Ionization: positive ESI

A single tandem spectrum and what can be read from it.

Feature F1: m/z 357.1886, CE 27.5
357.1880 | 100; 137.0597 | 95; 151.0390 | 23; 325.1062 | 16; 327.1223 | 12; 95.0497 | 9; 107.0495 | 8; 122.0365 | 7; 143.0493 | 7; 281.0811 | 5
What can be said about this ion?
Formula candidates: C22H29O2S+ (47% of fragment height); C16H30NaO7+ (66% of fragment height). Fragments with one fitting formula: 107.0495 C7H7O+, 95.0497 C6H7O+.
